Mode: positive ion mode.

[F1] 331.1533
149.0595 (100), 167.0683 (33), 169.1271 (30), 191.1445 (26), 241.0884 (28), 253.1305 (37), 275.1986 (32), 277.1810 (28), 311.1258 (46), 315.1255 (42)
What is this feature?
C19H23O5+; most likely C19H22O5 as [M+H]+. No structure assigned. Much of the strong signal is not assigned to this ion. It comes off at 2.8 min.

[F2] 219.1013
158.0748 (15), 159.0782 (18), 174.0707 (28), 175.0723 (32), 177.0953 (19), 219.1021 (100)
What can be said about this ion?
C13H15O3+; most likely C13H14O3 as [M+H]+. No structure assigned. Much of the strong signal is not assigned to this ion. It comes off at 2.9 min.

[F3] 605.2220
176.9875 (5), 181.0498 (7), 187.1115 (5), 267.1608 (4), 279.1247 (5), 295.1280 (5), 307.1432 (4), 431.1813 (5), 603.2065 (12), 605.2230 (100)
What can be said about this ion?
Tentative composition C28H38NaO13+. A better scan would help confirm this. It comes off at 2.7 min.
Fragment ions: m/z 605.2230 precursor; m/z 295.1280 C17H20NaO3+; m/z 267.1608 C15H23O4+; m/z 187.1115 C13H15O+; m/z 181.0498 C9H9O4+; m/z 176.9875 CH5O10+

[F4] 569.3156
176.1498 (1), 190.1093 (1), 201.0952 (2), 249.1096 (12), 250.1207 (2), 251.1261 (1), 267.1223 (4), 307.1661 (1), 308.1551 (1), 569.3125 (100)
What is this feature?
Tentatively dodecaethylene glycol, OCCOCCOCCOCCOCCOCCOCCOCCOCCOCCOCCOCCO (C24H50O13, [M+Na]+). This ion alone may not settle the call. It comes off at 2.9 min.
Fragment ions: m/z 569.3125 precursor; m/z 267.1223 C14H19O5+

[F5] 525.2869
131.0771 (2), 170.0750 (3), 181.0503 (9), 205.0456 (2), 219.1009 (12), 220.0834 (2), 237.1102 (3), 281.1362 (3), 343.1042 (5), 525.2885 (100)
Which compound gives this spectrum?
Ion formula C22H46NaO12+; adduct and structure open. This ion alone may not settle the call. It comes off at 2.8 min.

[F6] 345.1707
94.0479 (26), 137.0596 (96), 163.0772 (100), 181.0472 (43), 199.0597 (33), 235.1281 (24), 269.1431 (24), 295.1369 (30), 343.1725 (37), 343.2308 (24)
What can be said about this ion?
Ion formula C20H25O5+; adduct and structure open. A better scan would help confirm this. Much of the strong signal is not assigned to this ion. It comes off at 2.9 min.

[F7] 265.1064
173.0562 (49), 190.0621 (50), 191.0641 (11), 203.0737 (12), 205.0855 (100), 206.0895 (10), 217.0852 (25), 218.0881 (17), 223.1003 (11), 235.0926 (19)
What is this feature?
Ion formula C14H17O5+; adduct and structure open. A better scan would help confirm this. It comes off at 3.1 min.
Fragment ions: m/z 217.0852 C13H13O3+ loss of CH4O2; m/z 205.0855 C12H13O3+ loss of C2H4O2

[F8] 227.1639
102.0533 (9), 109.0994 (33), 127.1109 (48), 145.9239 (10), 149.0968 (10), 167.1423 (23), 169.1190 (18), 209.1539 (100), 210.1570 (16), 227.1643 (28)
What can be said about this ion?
C13H23O3+; most likely C13H22O3 as [M+H]+. No structure assigned. It comes off at 2.9 min.
Fragment ions: m/z 227.1643 precursor; m/z 209.1539 C13H21O2+ loss of H2O; m/z 167.1423 C11H19O+ loss of C2H4O2; m/z 149.0968 C10H13O+ loss of C3H10O2; m/z 127.1109 C8H15O+ loss of C5H8O2

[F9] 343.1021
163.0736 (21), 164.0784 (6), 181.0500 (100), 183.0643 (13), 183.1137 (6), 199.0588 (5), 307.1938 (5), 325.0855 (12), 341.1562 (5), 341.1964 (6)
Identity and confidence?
Tentative composition C15H19O9+. It comes off at 2.8 min.
Fragment ions: m/z 199.0588 C9H11O5+ loss of C6H8O4; m/z 183.0643 C9H11O4+ loss of C6H8O5; m/z 181.0500 C9H9O4+ loss of C6H10O5

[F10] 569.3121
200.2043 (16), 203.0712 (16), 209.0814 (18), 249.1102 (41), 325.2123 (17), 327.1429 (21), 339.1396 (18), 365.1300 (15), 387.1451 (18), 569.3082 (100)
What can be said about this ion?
Tentative composition C24H50NaO13+. This ion alone may not settle the call. It comes off at 2.9 min.

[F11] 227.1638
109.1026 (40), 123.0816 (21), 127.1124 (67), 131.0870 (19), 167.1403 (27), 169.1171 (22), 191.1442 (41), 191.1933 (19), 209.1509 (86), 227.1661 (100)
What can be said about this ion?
Low-mass fragments fit 127.1124 C8H15O+. It comes off at 3.0 min.

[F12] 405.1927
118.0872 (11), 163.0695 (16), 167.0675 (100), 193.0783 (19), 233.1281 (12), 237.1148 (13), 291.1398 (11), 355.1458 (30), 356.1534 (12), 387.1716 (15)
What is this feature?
Ion formula C22H29O7+; adduct and structure open. A better scan would help confirm this. Much of the strong signal is not assigned to this ion. It comes off at 3.0 min.

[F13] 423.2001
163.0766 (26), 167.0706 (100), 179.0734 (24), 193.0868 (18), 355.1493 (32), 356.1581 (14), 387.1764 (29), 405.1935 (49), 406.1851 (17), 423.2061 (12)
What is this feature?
C22H31O8+; most likely C22H30O8 as [M+H]+. No structure assigned. It comes off at 3.0 min.
Fragment ions: m/z 405.1935 C22H29O7+ loss of H2O; m/z 387.1764 C22H27O6+ loss of 2 H2O; m/z 193.0868 C11H13O3+; m/z 167.0706 C9H11O3+
Ranked candidates for C22H30O8 [M+H]+: 5,5'-Dimethoxysecoisolariciresinol, COc1cc(CC(CO)C(CO)Cc2cc(OC)c(O)c(OC)c2)cc(OC)c1O 0.38; none of these 0.62

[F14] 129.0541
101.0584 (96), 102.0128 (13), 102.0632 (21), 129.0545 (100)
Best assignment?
C6H9O3+; most likely C6H8O3 as [M+H]+. No structure assigned. It comes off at 2.8 min.
Fragment ions: m/z 129.0545 precursor; m/z 101.0584 C5H9O2+ loss of CO
Ranked candidates for C6H8O3 [M+H]+: Furaneol, CC1=C(O)C(=O)C(C)O1 0.37; 5-hydroxy-3,4-dimethyl-3H-furan-2-one, CC1=C(O)OC(=O)C1C 0.04; none of these 0.59

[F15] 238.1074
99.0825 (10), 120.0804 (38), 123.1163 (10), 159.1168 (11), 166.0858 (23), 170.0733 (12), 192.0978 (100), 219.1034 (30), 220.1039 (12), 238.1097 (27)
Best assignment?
Tentatively N-lactoyl-phenylalanine, CC(O)C(=O)NC(Cc1ccccc1)C(=O)O (C12H15NO4, [M+H]+). Much of the strong signal is not assigned to this ion. It comes off at 2.8 min.

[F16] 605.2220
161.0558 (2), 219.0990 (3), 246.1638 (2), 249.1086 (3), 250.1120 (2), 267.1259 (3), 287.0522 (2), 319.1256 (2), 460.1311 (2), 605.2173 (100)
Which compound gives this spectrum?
Tentatively Lyoniresinol 9'-glucoside, COc1cc(C2c3c(cc(OC)c(O)c3OC)CC(CO)C2COC2OC(CO)C(O)C(O)C2O)cc(OC)c1O or a related isomer (C28H38O13, [M+Na]+). A better scan would help confirm this. It comes off at 2.7 min.
Fragment ions: m/z 605.2173 precursor; m/z 319.1256 C10H23O11+; m/z 249.1086 C12H18NaO4+; m/z 219.0990 C11H16NaO3+; m/z 161.0558 C8H10NaO2+
Ranked candidates for C28H38O13 [M+Na]+: Lyoniresinol 9'-glucoside, COc1cc(C2c3c(cc(OC)c(O)c3OC)CC(CO)C2COC2OC(CO)C(O)C(O)C2O)cc(OC)c1O 0.57; none of these 0.43

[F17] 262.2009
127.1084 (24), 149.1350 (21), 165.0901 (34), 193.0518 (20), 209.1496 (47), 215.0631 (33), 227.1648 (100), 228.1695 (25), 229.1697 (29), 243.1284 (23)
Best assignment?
Tentative composition C13H28NO4+. Much of the strong signal is not assigned to this ion. It comes off at 3.0 min.

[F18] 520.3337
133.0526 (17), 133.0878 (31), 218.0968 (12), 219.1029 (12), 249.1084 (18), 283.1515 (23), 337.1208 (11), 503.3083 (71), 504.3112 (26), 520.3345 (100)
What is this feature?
Ion formula C22H50NO12+; adduct and structure open. Class: Organooxygen compounds. A better scan would help confirm this. It comes off at 2.8 min.
Fragment ions: m/z 520.3345 precursor; m/z 503.3083 C22H47O12+ loss of NH3; m/z 283.1515 C15H23O5+; m/z 219.1029 C13H15O3+; m/z 218.0968 C16H12N+

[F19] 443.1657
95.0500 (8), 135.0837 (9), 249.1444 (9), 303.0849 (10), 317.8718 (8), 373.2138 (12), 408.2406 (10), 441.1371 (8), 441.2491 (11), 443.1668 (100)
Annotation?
Tentative composition C22H28NaO8+. A better scan would help confirm this. It comes off at 2.9 min.

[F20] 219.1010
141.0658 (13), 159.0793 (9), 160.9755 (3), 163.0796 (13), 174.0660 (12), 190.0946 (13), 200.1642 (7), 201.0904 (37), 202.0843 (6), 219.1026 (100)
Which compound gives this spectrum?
C13H15O3+; most likely C13H14O3 as [M+H]+. No structure assigned. It comes off at 2.8 min.
Fragment ions: m/z 219.1026 precursor; m/z 201.0904 C13H13O2+ loss of H2O; m/z 159.0793 C11H11O+ loss of C2H4O2
Ranked candidates for C13H14O3 [M+H]+: (6,8-dimethoxynaphthalen-2-yl)methanol, COc1cc(OC)c2cc(CO)ccc2c1 0.11; none of these 0.89

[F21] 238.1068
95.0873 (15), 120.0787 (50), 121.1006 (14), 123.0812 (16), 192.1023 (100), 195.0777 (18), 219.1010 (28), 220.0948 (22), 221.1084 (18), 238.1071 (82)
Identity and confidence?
Tentatively N-lactoyl-phenylalanine, CC(O)C(=O)NC(Cc1ccccc1)C(=O)O (C12H15NO4, [M+H]+). Class: Carboxylic acids and derivatives. It comes off at 2.8 min.
Fragment ions: m/z 238.1071 precursor; m/z 220.0948 C12H14NO3+ loss of H2O; m/z 192.1023 C11H14NO2+ loss of CH2O2; m/z 123.0812 C8H11O+ loss of C4H5NO3; m/z 121.1006 C9H13+ loss of C3H3NO4
Ranked candidates for C12H15NO4 [M+H]+: N-lactoyl-phenylalanine, CC(O)C(=O)NC(Cc1ccccc1)C(=O)O 0.57; none of these 0.43

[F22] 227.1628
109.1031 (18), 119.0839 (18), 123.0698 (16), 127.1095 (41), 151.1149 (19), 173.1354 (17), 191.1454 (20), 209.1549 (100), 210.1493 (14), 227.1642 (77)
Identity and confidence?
Tentative composition C13H23O3+. It comes off at 3.0 min.

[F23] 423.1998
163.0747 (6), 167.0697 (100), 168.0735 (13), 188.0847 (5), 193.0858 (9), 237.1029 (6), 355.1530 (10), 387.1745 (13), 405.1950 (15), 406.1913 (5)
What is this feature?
C22H31O8+; most likely C22H30O8 as [M+H]+. No structure assigned. A better scan would help confirm this. It comes off at 3.0 min.
Fragment ions: m/z 355.1530 C21H23O5+ loss of CH8O3; m/z 193.0858 C11H13O3+; m/z 167.0697 C9H11O3+; m/z 163.0747 C10H11O2+
Ranked candidates for C22H30O8 [M+H]+: 5,5'-Dimethoxysecoisolariciresinol, COc1cc(CC(CO)C(CO)Cc2cc(OC)c(O)c(OC)c2)cc(OC)c1O 0.26; 1,4-bis(3,4,5-trimethoxyphenyl)butane-1,4-diol, COc1cc(C(O)CCC(O)c2cc(OC)c(OC)c(OC)c2)cc(OC)c1OC 0.06; none of these 0.68

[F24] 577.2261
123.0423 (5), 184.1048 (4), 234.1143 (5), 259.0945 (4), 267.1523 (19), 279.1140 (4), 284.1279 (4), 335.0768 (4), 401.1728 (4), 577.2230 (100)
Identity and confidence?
Tentative composition C27H38NaO12+. A better scan would help confirm this. It comes off at 3.0 min.

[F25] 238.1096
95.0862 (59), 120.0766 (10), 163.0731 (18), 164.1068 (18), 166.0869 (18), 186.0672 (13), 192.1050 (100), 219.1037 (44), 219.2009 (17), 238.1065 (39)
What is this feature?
Neutral losses: CH2O2 to 192.1050. Low-mass fragments fit 95.0862 C7H11+. It comes off at 2.8 min.

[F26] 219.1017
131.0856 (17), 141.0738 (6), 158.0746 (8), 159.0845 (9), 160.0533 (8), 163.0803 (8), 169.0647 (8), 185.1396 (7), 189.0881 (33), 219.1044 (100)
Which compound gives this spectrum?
Low-mass fragments fit 131.0856 C10H11+. It comes off at 2.7 min.

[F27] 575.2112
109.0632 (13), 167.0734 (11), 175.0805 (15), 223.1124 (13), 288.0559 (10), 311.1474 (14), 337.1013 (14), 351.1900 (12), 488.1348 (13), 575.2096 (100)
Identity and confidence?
Tentative composition C27H36NaO12+. A better scan would help confirm this. It comes off at 2.9 min.

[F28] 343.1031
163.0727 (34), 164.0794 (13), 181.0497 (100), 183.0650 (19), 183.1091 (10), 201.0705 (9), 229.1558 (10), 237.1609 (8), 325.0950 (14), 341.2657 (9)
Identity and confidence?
C15H19O9+; most likely C15H18O9 as [M+H]+. No structure assigned. A better scan would help confirm this. It comes off at 2.8 min.
Fragment ions: m/z 183.0650 C9H11O4+ loss of C6H8O5; m/z 181.0497 C9H9O4+ loss of C6H10O5

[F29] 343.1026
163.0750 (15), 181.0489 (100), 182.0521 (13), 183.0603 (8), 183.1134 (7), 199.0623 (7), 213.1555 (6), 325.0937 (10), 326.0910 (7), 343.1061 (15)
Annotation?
C15H19O9+; most likely C15H18O9 as [M+H]+. No structure assigned. A better scan would help confirm this. It comes off at 2.8 min.
Fragment ions: m/z 325.0937 C15H17O8+ loss of H2O; m/z 181.0489 C9H9O4+ loss of C6H10O5; m/z 163.0750 C10H11O2+ loss of C5H8O7

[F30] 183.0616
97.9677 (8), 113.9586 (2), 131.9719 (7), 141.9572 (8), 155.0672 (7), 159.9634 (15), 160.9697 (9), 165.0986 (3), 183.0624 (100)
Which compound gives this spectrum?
Reads as inorganic or metal-containing ion. A better scan would help confirm this. It comes off at 2.7 min.

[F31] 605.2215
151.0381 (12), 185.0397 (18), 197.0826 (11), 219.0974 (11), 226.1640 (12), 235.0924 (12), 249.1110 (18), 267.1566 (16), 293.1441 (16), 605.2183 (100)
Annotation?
Tentatively Lyoniresinol 9'-glucoside, COc1cc(C2c3c(cc(OC)c(O)c3OC)CC(CO)C2COC2OC(CO)C(O)C(O)C2O)cc(OC)c1O or a related isomer (C28H38O13, [M+Na]+). A better scan would help confirm this. It comes off at 2.9 min.
Fragment ions: m/z 605.2183 precursor; m/z 235.0924 C11H16NaO4+; m/z 219.0974 C11H16NaO3+; m/z 151.0381 C8H7O3+
Ranked candidates for C28H38O13 [M+Na]+: Lyoniresinol 9'-glucoside, COc1cc(C2c3c(cc(OC)c(O)c3OC)CC(CO)C2COC2OC(CO)C(O)C(O)C2O)cc(OC)c1O 0.33; none of these 0.67

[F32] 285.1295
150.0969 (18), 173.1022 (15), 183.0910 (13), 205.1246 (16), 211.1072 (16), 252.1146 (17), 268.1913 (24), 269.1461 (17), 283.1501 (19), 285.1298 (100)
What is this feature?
Tentative composition C12H22NaO6+. This ion alone may not settle the call. Much of the strong signal is not assigned to this ion. It comes off at 3.0 min.

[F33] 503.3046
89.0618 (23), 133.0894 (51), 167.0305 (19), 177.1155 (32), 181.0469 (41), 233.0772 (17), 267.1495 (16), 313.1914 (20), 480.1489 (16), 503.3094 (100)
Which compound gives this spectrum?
Ion formula C22H47O12+; adduct and structure open. A better scan would help confirm this. Much of the strong signal is not assigned to this ion. It comes off at 2.8 min.

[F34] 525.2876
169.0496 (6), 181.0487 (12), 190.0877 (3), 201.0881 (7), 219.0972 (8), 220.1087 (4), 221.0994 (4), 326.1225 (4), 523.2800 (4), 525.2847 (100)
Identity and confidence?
[M+Na]+ of C22H46O12, probably undecaethylene glycol, OCCOCCOCCOCCOCCOCCOCCOCCOCCOCCOCCO. Class: Organooxygen compounds. This ion alone may not settle the call. It comes off at 2.7 min.
Fragment ions: m/z 181.0487 C9H9O4+; m/z 169.0496 C8H9O4+

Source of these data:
Source: Homo sapiens
MS platform: maXis
Preparation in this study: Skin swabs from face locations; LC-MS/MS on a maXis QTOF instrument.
Sample metadata: treatment: Colgate facial cleanser; time: day 1, 8 hours after first use; material: facial skin swab
Title: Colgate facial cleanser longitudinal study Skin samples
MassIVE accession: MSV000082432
